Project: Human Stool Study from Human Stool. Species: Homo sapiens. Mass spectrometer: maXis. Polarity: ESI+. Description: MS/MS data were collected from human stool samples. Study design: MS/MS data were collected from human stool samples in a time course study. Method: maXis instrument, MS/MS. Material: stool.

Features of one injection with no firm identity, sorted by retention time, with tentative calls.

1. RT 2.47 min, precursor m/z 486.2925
strong (>30%): 187.108 [C8H15N2O3+]
medium (5-30%): 274.144 262.103 [C9H16N3O6+] 185.166 [C10H21N2O+] 173.061 213.158 427.223 347.075 155.034 309.151 199.112 [C14H15O+] 384.105 284.146 185.090 129.100 340.089 171.113 [C8H15N2O2+] 209.088 [C5H13N4O5+]
Call: Likely formula C22H39N5O7 ([M+H]+, ion C22H40N5O7+). Class: Polypeptides. A better scan would help confirm this.
Chance of each structure for C22H39N5O7 [M+H]+: CC(C)CC(NC(=O)C(N)C(C)C)C(=O)NC(CO)C(=O)N1CCCC1C(=O)NC(C)C(=O)O, p=28% | CCC(C)C(NC(=O)C(N)C(C)C)C(=O)NC(CO)C(=O)N1CCCC1C(=O)NC(C)C(=O)O (in silico), p=4% | other, p=68%

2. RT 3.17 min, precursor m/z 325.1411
strong (>30%): 191.082 [C10H11N2O2+]
medium (5-30%): 141.024 173.072 [C10H9N2O+] 181.097 [C9H13N2O2+] 192.085 129.105 163.083 267.114 147.093 [C9H11N2+] 279.107 105.070 [C8H9+] 110.072 175.087 [C10H11N2O+] 177.045 307.128 [C15H19N2O5+ (loss of H2O)] 152.070 [C8H10NO2+] 159.033 156.079 [C11H10N+]
Call: Likely Quinoxalinedione + 2Methyl +, Cc1cc2[nH]c(=O)c(=O)n(CC(O)C(O)C(O)CO)c2cc1C or a close isomer (C15H20N2O6, [M+H]+).
Chance of each structure for C15H20N2O6 [M+H]+: Quinoxalinedione + 2Methyl +, Cc1cc2[nH]c(=O)c(=O)n(CC(O)C(O)C(O)CO)c2cc1C, p=47% | Cc1cc2[nH]c(=O)c(=O)n(C(O)C(O)C(O)CCO)c2cc1C (in silico), p=6% | other, p=47%

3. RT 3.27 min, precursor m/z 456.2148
strong (>30%): 315.136 269.129 254.117 [C16H16NO2+] 120.081 [C8H10N+] 428.218 [C23H30N3O5+ (loss of CO)] 383.197 [C22H27N2O4+ (loss of C2H3NO2)] 119.075
medium (5-30%): 316.140 298.112 165.056 [C9H9O3+] 129.104 [C6H13N2O+] 136.078 252.100 215.142 [C15H19O+] 256.095 229.159 [C16H21O+] 168.074 270.125 [C15H16N3O2+]
Call: Likely formula C24H29N3O6 ([M+H]+, ion C24H30N3O6+).
Chance of each structure for C24H29N3O6 [M+H]+: Renieramide, CC(C)CC1NC(=O)C(N)Cc2ccc(O)c(c2)Oc2ccc(cc2)CC(C(=O)O)NC1=O, p=44% | other, p=56%

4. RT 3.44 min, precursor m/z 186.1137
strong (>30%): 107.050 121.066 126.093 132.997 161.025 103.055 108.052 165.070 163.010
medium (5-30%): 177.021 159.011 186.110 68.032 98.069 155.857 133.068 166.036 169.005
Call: Ion formula probably C9H16NO3+. Much of the strong signal is not assigned to this ion.

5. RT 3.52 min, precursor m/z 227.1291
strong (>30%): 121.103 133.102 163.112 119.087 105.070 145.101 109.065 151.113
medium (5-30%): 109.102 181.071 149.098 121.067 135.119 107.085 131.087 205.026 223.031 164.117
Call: Ion formula probably C12H19O4+. Much of the strong signal is not assigned to this ion.

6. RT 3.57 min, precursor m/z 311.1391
strong (>30%): 130.065 [C9H8N+] 188.071 [C11H10NO2+] 107.049 [C7H7O+] 234.090 [C16H12NO+ (loss of C2H7NO2)] 146.060 [C9H8NO+] 206.095 [C15H12N+]
medium (5-30%): 144.081 [C10H10N+] 189.075 235.092 131.068 158.061 [C10H8NO+] 248.107 [C17H14NO+ (loss of CH5NO2)] 200.069 [C12H10NO2+] 294.111 [C18H16NO3+ (loss of NH3)] 222.091 [C15H12NO+ (loss of C3H7NO2)] 236.101 154.065 [C11H8N+] 131.051
Call: Tentatively O=C(O)C(Cc1c[nH]c2ccccc12)NCc1ccc(O)cc1 or a related isomer (C18H18N2O3, [M+H]+).
Chance of each structure for C18H18N2O3 [M+H]+: O=C(O)C(Cc1c[nH]c2ccccc12)NCc1ccc(O)cc1, p=28% | O=C(O)C(Cc1c[nH]c2ccccc12)NCc1ccccc1O, p=4% | other, p=68%

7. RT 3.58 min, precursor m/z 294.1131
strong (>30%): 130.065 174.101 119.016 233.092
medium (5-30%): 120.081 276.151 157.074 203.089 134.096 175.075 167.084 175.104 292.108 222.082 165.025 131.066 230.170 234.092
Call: Ion formula C18H16NO3+; adduct and structure open. This ion alone may not settle the call. Much of the strong signal is not assigned to this ion.

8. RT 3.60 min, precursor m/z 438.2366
strong (>30%): 438.238 [precursor] 421.215 [C25H29N2O4+ (loss of NH3)] 155.117 [C8H15N2O+]
medium (5-30%): 422.223 251.069 [C16H11O3+] 339.171 [C20H23N2O3+ (loss of C5H9NO)] 225.088 136.075 [C8H10NO+] 148.076 [C9H10NO+] 293.080 [C18H13O4+] 308.127 [C19H18NO3+] 350.145 [C20H20N3O3+ (loss of C5H12O)] 363.170 [C22H23N2O3+ (loss of C3H9NO)] 110.069 [C5H8N3+] 420.229 [C25H30N3O3+ (loss of H2O)] 129.104 [C6H13N2O+] 292.099 [C18H14NO3+] 252.071
Call: Ion formula probably C25H32N3O4+.
Chance of each structure for C25H31N3O4 [M+H]+: Lunarine, O=C1CCC23C=CC(=O)NCCCCNCCCNC(=O)C=Cc4ccc(c2c4)OC3C1, p=47% | other, p=53%

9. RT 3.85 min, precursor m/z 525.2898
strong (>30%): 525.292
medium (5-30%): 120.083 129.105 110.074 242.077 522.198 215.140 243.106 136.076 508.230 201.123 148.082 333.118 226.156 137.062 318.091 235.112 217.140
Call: Ion formula probably C22H46NaO12+. This ion alone may not settle the call.

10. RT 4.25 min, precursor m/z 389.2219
strong (>30%): 188.072 146.061 [C9H8NO+] 178.088 [C10H12NO2+] 157.135 [C8H17N2O+]
medium (5-30%): 180.102 [C10H14NO2+] 206.082 [C11H12NO3+] 159.095 189.072 [C15H9+] 205.099 224.091 [C11H14NO4+] 144.083 371.170 170.029 137.064 170.060 [C11H8NO+] 136.080 267.147 166.102
Call: Ion formula probably C20H29N4O4+. A better scan would help confirm this.
Chance of each structure for C20H28N4O4 [M+H]+: CC(C)CC(NC(=O)C(C)N)C(=O)NC(Cc1c[nH]c2ccccc12)C(=O)O, p=20% | CCC(C)C(NC(=O)C(C)N)C(=O)NC(Cc1c[nH]c2ccccc12)C(=O)O, p=3% | other, p=77%

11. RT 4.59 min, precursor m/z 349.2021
strong (>30%): 331.191 [C20H27O4+ (loss of H2O)] 295.168 [C20H23O2+ (loss of 3 H2O)] 157.099 [C12H13+] 199.150 117.069 [C9H9+] 222.136 192.105 159.117 [C12H15+] 155.086 [C12H11+] 131.084 [C10H11+] 145.103 217.159 [C15H21O+] 237.129 [C17H17O+] 142.087 143.086 [C11H11+] 129.070 [C10H9+] 102.038 187.112 [C13H15O+]
Call: Likely formula C20H28O5 ([M+H]+, ion C20H29O5+).

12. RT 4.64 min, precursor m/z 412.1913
strong (>30%): 166.086 [C9H12NO2+] 180.047 [C9H10NOS+] 180.102 [C10H14NO2+] 198.059 [C9H12NO2S+] 287.108
medium (5-30%): 412.193 [precursor] 152.051 [C8H10NS+] 140.055 [C3H10NO5+] 168.102 [C9H14NO2+] 181.050 126.092 [C7H12NO+] 200.077 183.114 [C9H15N2O2+] 288.122 [C16H18NO4+] 122.096 [C8H12N+] 167.090 165.102 [C9H13N2O+] 106.061
Call: Ion formula C19H30N3O5S+; adduct and structure open. A better scan would help confirm this.

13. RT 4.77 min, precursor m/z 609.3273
strong (>30%): 343.164 344.171 345.178 470.264 486.258
medium (5-30%): 609.328 [precursor] 466.232 468.248 469.256 [C28H37O6+] 180.100 361.173 591.318 [C33H43N4O6+ (loss of H2O)] 471.265 487.259 346.182 484.242 565.299 [C31H41N4O6+ (loss of C2H4O)] 485.249 [C28H37O7+]
Call: Ion formula probably C33H45N4O7+.

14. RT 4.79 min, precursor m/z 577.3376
strong (>30%): 214.155 [C10H20N3O2+] 196.145 [C10H18N3O+] 197.129 [C10H17N2O2+] 299.171
medium (5-30%): 281.163 166.087 [C9H12NO2+] 242.152 143.118 [C7H15N2O+] 225.123 [C11H17N2O3+] 559.325 [C28H43N6O6+ (loss of H2O)] 129.066 [C5H9N2O2+] 180.103 [C10H14NO2+] 171.114 [C8H15N2O2+] 412.253 367.238 [C23H31N2O2+] 215.157 169.134 [C9H17N2O+] 224.141
Call: Tentatively CCC(C)C(NC(=O)C(N)CCC(N)=O)C(=O)NCC(=O)NC(CC(C)C)C(=O)NC(Cc1ccccc1)C(=O)O or a related isomer (C28H44N6O7, [M+H]+). Class: Polypeptides.
Chance of each structure for C28H44N6O7 [M+H]+: CCC(C)C(NC(=O)C(N)CCC(N)=O)C(=O)NCC(=O)NC(CC(C)C)C(=O)NC(Cc1ccccc1)C(=O)O, p=16% | CCC(C)C(NC(=O)CNC(=O)C(NC(=O)C(N)CCC(N)=O)C(C)CC)C(=O)NC(Cc1ccccc1)C(=O)O (in silico), p=5% | other, p=79%

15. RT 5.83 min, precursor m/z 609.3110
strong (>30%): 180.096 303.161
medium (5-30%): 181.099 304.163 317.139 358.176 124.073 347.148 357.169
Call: Ion formula probably C33H43N4O7+. What was isolated is the M+2 isotope of that ion.

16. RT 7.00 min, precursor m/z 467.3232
strong (>30%): 421.316 [C26H45O2S+ (loss of CH2O2)] 215.182 [C13H27S+] 189.165 180.105 211.150 [C13H23S+] 107.088 173.133 422.325 159.118 [C12H15+] 467.328 199.152 [C12H23S+] 119.087 [C6H15S+] 161.135 [C9H21S+] 131.088 [C7H15S+] 219.142 [C11H23O2S+]
medium (5-30%): 149.129 245.158 [C13H25O2S+] 297.172
Call: Ion formula probably C27H47O4S+.
Chance of each structure for C27H46O4S [M+H]+: cholesterol sulfate, CC(C)CCCC(C)C1CCC2C3CC=C4CC(OS(=O)(=O)O)CCC4(C)C3CCC12C, p=28% | other, p=72%

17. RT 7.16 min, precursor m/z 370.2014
strong (>30%): 132.010 324.198 [C21H26NO2+ (loss of CH2O2)] 355.260 310.180 [C20H24NO2+ (loss of C2H4O2)] 264.177 [C19H22N+] 213.163 [C16H21+]
medium (5-30%): 370.204 [precursor] 254.199 160.038 [C9H6NO2+] 173.130 [C13H17+] 107.085 [C8H11+] 237.160 185.126 157.098 119.085 [C9H11+] 189.160 171.114 133.100 [C10H13+]
Call: Ion formula probably C22H28NO4+.

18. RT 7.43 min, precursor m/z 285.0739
strong (>30%): 285.074 [precursor] 270.052
medium (5-30%): 229.083 [C14H13O3+ (loss of C2O2)] 152.009 153.015 213.052 [C13H9O3+ (loss of C3H4O2)] 269.042 [C15H9O5+ (loss of CH4)] 253.047 [C15H9O4+ (loss of CH4O)] 149.017 242.056 149.098 118.040 241.048 [C14H9O4+ (loss of C2H4O)] 128.067 197.059 [C13H9O2+ (loss of C3H4O3)] 271.051 159.039 214.062
Call: Likely biochanin A, COc1ccc(-c2coc3cc(O)cc(O)c3c2=O)cc1 or a close isomer (C16H12O5, [M+H]+). Class: Isoflavonoids.
Chance of each structure for C16H12O5 [M+H]+: biochanin A, COc1ccc(-c2coc3cc(O)cc(O)c3c2=O)cc1, p=28% | 5,7-dihydroxy-3-(2-methoxyphenyl)-4H-chromen-4-one, COc1ccccc1-c1coc2cc(O)cc(O)c2c1=O, p=4% | other, p=68%

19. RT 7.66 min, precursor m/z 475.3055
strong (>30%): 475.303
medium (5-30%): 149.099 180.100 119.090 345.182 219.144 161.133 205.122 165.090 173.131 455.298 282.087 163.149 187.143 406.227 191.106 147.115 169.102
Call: Ion formula probably C28H43O6+.

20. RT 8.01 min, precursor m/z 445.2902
strong (>30%): 180.099 168.099 166.085
medium (5-30%): 427.283 [C27H39O4+ (loss of H2O)] 133.100 [C10H13+] 173.127 163.115 313.213 [C21H29O2+] 301.175 311.199 [C21H27O2+] 149.097 [C10H13O+] 161.129 147.115 [C11H15+] 344.170 293.181 331.224 [C21H31O3+] 281.186 265.148
Call: Ion formula probably C27H41O5+. A better scan would help confirm this.
Chance of each structure for C27H40O5 [M+H]+: CC1CCC2(OC1)OC1CC3C4=C(CC(=O)C3(C)C1C2C)C1(C)CC(O)C(O)CC1CC4, p=12% | Kammogenin, CC1CCC2(OC1)OC1CC3C4CC=C5CC(O)C(O)CC5(C)C4CC(=O)C3(C)C1C2C, p=7% | other, p=81%

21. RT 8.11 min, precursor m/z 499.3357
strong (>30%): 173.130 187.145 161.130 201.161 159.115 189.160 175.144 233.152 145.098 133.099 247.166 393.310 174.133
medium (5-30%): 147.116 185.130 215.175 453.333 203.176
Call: Likely formula C31H46O5 ([M+H]+, ion C31H47O5+). Much of the strong signal is not assigned to this ion.

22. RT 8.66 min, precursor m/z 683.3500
strong (>30%): 353.168 [C20H26NaO4+] 354.182
medium (5-30%): 301.148 355.184 [C20H28NaO4+] 133.084 393.109 [C24H18NaO4+] 379.157 [C23H23O5+] 288.825 320.337 457.308 180.100 371.190 177.106 353.238 168.110 305.670 315.175 577.228
Call: Ion formula probably C40H52NaO8+. This ion alone may not settle the call.

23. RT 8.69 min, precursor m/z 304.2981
strong (>30%): 212.236 [C14H30N+ (loss of C7H8)] 304.298 [precursor] 91.054 [C7H7+]
medium (5-30%): 213.237 216.119 119.084 [C9H11+] 95.087 122.103 133.102 [C10H13+] 217.120 235.147 246.126 251.085 113.061 234.127 161.136 111.027 195.009
Call: Tentatively Benzododecinium, CCCCCCCCCCCC[N+](C)(C)Cc1ccccc1 or a related isomer (C21H38N, [M]+). Class: Benzene and substituted derivatives.
Chance of each structure for C21H38N [M]+: Benzododecinium, CCCCCCCCCCCC[N+](C)(C)Cc1ccccc1, p=58% | other, p=42%

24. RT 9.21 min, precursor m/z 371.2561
strong (>30%): 371.254 [precursor] 235.171 [C15H23O2+] 173.095 [C12H13O+] 175.107 173.132 [C13H17+]
medium (5-30%): 149.092 121.102 [C9H13+] 161.132 [C12H17+] 107.084 [C8H11+] 213.164 [C16H21+] 311.181 353.245 [C24H33O2+ (loss of H2O)] 328.704 133.101 [C10H13+] 129.070 [C10H9+] 153.092 [C9H13O2+] 163.116 236.173
Call: Ion formula probably C24H35O3+.

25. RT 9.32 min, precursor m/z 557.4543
strong (>30%): 557.457 [precursor]
medium (5-30%): 539.440 [C36H59O3+ (loss of H2O)] 161.131 [C12H17+] 319.221 175.150 299.233 [C21H31O+] 109.100 [C8H13+] 522.443 189.163 [C14H21+] 387.317 149.131 [C11H17+] 155.070 [C8H11O3+] 303.234 [C20H31O2+] 279.235 263.201 [C17H27O2+] 187.064 105.069 [C8H9+] 265.181 [C16H25O3+]
Call: Ion formula probably C36H61O4+. This ion alone may not settle the call.
